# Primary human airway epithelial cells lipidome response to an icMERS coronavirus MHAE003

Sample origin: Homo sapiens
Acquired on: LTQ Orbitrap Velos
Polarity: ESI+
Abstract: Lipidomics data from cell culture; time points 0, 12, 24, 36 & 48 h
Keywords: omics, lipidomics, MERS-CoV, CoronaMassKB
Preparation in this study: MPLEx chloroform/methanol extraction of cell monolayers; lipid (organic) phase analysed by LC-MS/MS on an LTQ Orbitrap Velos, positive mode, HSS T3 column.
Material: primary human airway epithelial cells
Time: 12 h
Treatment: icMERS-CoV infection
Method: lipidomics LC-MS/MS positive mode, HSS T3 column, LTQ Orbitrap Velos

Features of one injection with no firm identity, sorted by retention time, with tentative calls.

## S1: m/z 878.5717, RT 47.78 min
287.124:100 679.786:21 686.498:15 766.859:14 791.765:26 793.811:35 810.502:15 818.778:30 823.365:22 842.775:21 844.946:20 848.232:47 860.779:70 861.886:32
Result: Peaks explained: 686.498 C34H73NO10P+, 287.124 C10H24O7P+. Best ion formula, uncertain: C45H85NO13P+. Much of the strong signal is not assigned to this ion.

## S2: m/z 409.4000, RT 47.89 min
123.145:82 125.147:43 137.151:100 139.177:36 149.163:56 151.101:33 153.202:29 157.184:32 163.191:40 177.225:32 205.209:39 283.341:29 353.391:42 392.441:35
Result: Composition C27H53O2+; not identified further. This scan alone may not settle the call. Much of the strong signal is not assigned to this ion.

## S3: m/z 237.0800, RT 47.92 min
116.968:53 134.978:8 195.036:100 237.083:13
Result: Reads as calcium adduct ion (CaC8H21O3S+).

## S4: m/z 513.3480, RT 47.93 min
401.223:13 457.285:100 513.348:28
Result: Neutral losses: C4H8 to 457.285. Assigned ions: 457.285 C28H42O3P+, 401.223 C24H34O3P+. Best ion formula, uncertain: C32H50O3P+.
Candidates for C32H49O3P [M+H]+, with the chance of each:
CC(C)COp1oc2c(C(C)(C)C)cc(C(C)(C)C)cc2c2cc(C(C)(C)C)cc(C(C)(C)C)c2o1: 0.12
CCCCOp1oc2c(C(C)(C)C)cc(C(C)(C)C)cc2c2cc(C(C)(C)C)cc(C(C)(C)C)c2o1 (in silico): 0.08
CC(C)COp1oc2c(CC(C)C)cc(CC(C)C)cc2c2cc(CC(C)C)cc(CC(C)C)c2o1: 0.04
not listed: 0.76

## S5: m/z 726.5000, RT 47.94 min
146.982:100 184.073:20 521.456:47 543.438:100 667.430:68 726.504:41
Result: Neutral losses: C3H9N to 667.430. Main product ions: 667.430 C35H65NaO8P+, 146.982 C2H5NaO4P+. Likely formula C38H74NO8P ([M+Na]+, ion C38H74NNaO8P+). Likely class: Glycerophospholipids.

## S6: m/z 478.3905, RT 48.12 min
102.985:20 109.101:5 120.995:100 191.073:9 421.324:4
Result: Ranked ion formulas (unconfirmed): C26H56NO4S+ (score 0.19, explains 90%). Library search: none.

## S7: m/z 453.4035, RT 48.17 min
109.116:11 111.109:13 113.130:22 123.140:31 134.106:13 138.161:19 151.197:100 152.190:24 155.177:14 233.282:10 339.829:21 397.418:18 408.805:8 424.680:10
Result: Composition C27H53N2O3+; not identified further. This scan alone may not settle the call. Much of the strong signal is not assigned to this ion.

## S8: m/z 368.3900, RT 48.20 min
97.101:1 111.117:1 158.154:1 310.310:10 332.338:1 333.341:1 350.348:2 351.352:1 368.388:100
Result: Low-mass fragments fit 111.117 C8H15+, 97.101 C7H13+. Formula: undetermined. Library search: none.

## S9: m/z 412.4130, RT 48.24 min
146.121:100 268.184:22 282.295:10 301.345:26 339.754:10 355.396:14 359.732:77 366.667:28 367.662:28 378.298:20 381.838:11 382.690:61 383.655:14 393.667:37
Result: Composition C26H54NO2+; not identified further. This scan alone may not settle the call. Much of the strong signal is not assigned to this ion.

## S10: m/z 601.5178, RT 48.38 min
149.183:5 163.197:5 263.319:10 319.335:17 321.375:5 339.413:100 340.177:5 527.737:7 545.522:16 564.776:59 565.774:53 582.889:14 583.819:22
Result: Best ion formula, uncertain: C39H69O4+. This scan alone may not settle the call. Much of the strong signal is not assigned to this ion.

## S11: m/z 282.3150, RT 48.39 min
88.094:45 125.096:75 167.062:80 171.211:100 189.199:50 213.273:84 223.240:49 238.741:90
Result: Main product ions: 223.240 C16H31+, 171.211 C12H27+. Best ion formula, uncertain: C19H40N+. Much of the strong signal is not assigned to this ion.

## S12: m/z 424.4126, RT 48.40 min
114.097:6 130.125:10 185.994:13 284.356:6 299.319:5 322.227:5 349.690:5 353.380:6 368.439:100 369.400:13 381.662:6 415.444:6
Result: Best ion formula, uncertain: C27H54NO2+. This scan alone may not settle the call. Much of the strong signal is not assigned to this ion.

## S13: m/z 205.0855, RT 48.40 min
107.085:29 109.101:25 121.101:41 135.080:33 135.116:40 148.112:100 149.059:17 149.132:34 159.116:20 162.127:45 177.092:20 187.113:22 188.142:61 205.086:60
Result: Neutral losses: CO to 177.092. Best ion formula, uncertain: C12H13O3+. The call may need more than this one scan.

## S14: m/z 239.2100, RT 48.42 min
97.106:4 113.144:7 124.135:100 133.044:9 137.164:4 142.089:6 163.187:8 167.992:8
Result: Composition C14H27N2O+; not identified further. This scan alone may not settle the call. Much of the strong signal is not assigned to this ion.

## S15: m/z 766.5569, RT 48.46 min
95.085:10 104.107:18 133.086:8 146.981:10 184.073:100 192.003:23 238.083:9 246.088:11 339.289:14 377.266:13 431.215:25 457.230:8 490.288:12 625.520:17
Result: Peaks explained: 377.266 C23H37O4+, 339.289 C21H39O3+, 184.073 C5H15NO4P+, 104.107 C5H14NO+. Best ion formula, uncertain: C40H81NO10P+. Likely class: Glycerophospholipids.

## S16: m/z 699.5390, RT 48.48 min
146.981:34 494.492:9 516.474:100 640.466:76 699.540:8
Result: Neutral losses: C3H9N to 640.466. Main product ions: 640.466 C34H68NNaO6P+, 494.492 C32H64NO2+, 146.981 C2H5NaO4P+. Likely formula C37H77N2O6P ([M+Na]+, ion C37H77N2NaO6P+).

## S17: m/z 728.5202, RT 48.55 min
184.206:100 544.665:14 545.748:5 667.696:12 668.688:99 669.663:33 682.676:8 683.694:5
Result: A weak lead: PC 32:3, C40H74NO8P, [M+H]+. Much of the strong signal is not assigned to this ion.

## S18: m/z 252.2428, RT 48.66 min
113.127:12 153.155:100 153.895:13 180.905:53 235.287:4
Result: Composition C15H30N3+; not identified further. This scan alone may not settle the call. Much of the strong signal is not assigned to this ion.

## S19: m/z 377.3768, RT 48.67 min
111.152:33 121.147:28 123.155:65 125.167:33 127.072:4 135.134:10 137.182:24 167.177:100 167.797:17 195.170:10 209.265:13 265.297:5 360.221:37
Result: Best ion formula, uncertain: C26H49O+. This scan alone may not settle the call. Much of the strong signal is not assigned to this ion.

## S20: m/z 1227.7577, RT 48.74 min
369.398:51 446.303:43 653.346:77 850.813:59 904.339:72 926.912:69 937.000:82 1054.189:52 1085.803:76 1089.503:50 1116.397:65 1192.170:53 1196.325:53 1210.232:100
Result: Best ion formula, uncertain: C60H111N2O23+. Another ion of the same compound would help confirm this. Much of the strong signal is not assigned to this ion.

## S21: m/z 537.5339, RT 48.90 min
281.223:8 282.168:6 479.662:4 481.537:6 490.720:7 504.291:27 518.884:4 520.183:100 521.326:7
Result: Best ion formula, uncertain: C34H69N2O2+. This scan alone may not settle the call.

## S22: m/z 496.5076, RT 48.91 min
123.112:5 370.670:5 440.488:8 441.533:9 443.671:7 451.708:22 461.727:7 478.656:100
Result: Best ion formula, uncertain: C32H66NO2+. This scan alone may not settle the call.

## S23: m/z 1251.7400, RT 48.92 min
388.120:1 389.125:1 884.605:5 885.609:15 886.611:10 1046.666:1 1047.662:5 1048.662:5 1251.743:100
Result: Neutral losses: C8H13NO5 to 1048.662. Best ion formula, uncertain: C60H110N2NaO23+. The selected precursor is its M+2 isotope peak.

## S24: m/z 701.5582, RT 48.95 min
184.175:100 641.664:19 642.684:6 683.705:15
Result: Best ion formula, uncertain: C39H78N2O6P+. This scan alone may not settle the call. Much of the strong signal is not assigned to this ion.

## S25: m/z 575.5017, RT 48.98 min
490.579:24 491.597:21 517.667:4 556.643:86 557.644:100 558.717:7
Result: Composition C37H67O4+; not identified further. This scan alone may not settle the call. Much of the strong signal is not assigned to this ion.

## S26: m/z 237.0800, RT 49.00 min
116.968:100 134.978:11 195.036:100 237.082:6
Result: Reads as calcium adduct ion (CaC8H21O3S+).

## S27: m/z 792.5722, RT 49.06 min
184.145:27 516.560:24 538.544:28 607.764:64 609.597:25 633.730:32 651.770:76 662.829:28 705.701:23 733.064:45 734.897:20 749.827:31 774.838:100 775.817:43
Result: Best ion formula, uncertain: C42H83NO10P+. Much of the strong signal is not assigned to this ion.

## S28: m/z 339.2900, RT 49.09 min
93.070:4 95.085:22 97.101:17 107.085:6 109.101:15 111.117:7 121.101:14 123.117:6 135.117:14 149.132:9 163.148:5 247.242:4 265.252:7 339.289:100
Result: Assigned ions: 109.101 C8H13+, 97.101 C7H13+, 95.085 C7H11+. Likely formula C21H40O4 ([M+H-H2O]+, ion C21H39O3+).

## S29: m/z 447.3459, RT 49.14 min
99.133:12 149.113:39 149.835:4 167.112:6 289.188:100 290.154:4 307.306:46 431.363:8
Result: Best ion formula, uncertain: C28H47O4+. This scan alone may not settle the call. Much of the strong signal is not assigned to this ion.
